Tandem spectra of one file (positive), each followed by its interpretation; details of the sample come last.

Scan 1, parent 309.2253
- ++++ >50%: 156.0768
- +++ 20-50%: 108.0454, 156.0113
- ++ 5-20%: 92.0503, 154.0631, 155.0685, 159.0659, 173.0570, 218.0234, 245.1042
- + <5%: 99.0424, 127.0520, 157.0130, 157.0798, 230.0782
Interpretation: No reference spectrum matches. No confident formula. Fragments with one fitting formula: 92.0503 C6H6N+. tR 260 s.

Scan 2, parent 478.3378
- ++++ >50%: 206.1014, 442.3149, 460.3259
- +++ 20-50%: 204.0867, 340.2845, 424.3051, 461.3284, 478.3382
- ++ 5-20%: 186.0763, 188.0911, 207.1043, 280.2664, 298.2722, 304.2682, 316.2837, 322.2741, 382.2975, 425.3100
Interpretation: Likely formula C24H47NO8 ([M+H]+, ion C24H48NO8+). tR 357 s.

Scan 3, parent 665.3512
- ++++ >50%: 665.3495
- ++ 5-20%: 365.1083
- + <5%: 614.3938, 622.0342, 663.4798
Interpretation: Tentative composition C33H54NaO12+. tR 483 s.

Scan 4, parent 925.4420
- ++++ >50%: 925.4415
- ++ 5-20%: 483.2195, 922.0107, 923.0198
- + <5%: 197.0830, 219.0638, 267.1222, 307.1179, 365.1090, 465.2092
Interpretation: Tentative composition C44H70NaO19+. Another ion of the same compound would help confirm this. tR 573 s.

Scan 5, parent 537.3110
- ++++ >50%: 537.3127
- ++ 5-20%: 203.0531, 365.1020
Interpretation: Tentative composition C31H47NaO4P+. Another ion of the same compound would help confirm this. tR 575 s.

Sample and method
Source given for the study: food metagenome
Acquired on: maXis
Preparation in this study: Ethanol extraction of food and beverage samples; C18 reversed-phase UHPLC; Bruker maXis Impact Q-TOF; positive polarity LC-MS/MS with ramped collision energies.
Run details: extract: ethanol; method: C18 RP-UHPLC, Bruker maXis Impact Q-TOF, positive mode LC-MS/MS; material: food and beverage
Dataset: Global Foodomics dataset 3500
MassIVE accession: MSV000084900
